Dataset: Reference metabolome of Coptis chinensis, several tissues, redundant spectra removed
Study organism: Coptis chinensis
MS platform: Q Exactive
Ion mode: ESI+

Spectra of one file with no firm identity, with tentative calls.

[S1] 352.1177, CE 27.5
strong (>30%): 352.1173 [C20H18NO5+ precursor] 336.1234 336.0860 [C19H14NO5+ (CH4 lost)] 337.0938 [C19H15NO5+•] 308.0913 [C18H14NO4+ (C2H4O lost)]
medium (5-30%): 308.1283 [C19H18NO3+ (CO2 lost)] 337.1311 322.0703 [C18H12NO5+ (C2H6 lost)] 322.1075 [C19H16NO4+ (CH2O lost)] 320.0916 [C19H14NO4+ (CH4O lost)] 320.1286
Result: Composition C20H18NO5+; not identified further. (p = 0.99)

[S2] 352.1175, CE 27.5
strong (>30%): 352.1172 [C20H18NO5+ precursor] 337.0947 [C19H15NO5+•]
medium (5-30%): 336.0860 [C19H14NO5+ (CH4 lost)] 308.0915 [C18H14NO4+ (C2H4O lost)] 322.0705 [C18H12NO5+ (C2H6 lost)] 336.1231 319.0850 [C19H13NO4+•] 322.1074 [C19H16NO4+ (CH2O lost)] 308.1279 [C19H18NO3+ (CO2 lost)] 337.1312 320.0913 [C19H14NO4+ (CH4O lost)]
weak (<5%): 291.0892 [C18H13NO3+•] 320.1289 294.0756 [C17H12NO4+ (C3H6O lost)]
Result: Likely formula C20H17NO5 ([M+H]+, ion C20H18NO5+). (p = 0.72)

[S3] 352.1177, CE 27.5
strong (>30%): 352.1172 [C20H18NO5+ precursor] 337.0940 [C19H15NO5+•]
medium (5-30%): 336.0859 [C19H14NO5+ (CH4 lost)] 308.0916 [C18H14NO4+ (C2H4O lost)] 322.0706 [C18H12NO5+ (C2H6 lost)] 336.1234 337.1311 308.1283 [C19H18NO3+ (CO2 lost)] 319.0836 [C19H13NO4+•] 322.1077 [C19H16NO4+ (CH2O lost)] 320.0913 [C19H14NO4+ (CH4O lost)] 291.0890 [C18H13NO3+•]
weak (<5%): 320.1284 319.1188
Result: Likely formula C20H17NO5 ([M+H]+, ion C20H18NO5+). (p = 0.72)

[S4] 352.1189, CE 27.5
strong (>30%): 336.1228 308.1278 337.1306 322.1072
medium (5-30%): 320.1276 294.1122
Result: Likely formula C20H17NO5 ([M+H]+, ion C20H18NO5+).

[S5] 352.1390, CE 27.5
strong (>30%): 190.0862 [C11H12NO2+ (C6H10O5 lost)]
weak (<5%): 175.0627
Result: Best ion formula, uncertain: C17H22NO7+. (p = 0.89)

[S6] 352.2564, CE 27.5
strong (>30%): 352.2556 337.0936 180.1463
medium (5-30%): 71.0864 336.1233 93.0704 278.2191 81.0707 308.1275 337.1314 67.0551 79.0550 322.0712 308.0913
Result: Low-mass fragments fit 93.0704 C7H9+, 79.0550 C6H7+. No formula scored well. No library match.

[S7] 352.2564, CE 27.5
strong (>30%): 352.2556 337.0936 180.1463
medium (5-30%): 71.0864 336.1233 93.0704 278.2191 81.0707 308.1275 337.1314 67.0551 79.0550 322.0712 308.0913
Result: Low-mass fragments fit 93.0704 C7H9+, 79.0550 C6H7+. No formula scored well. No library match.

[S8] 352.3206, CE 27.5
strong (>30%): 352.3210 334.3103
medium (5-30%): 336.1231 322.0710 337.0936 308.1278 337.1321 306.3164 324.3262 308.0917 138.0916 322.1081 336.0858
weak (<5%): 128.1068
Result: Composition C22H42NO2+; not identified further.
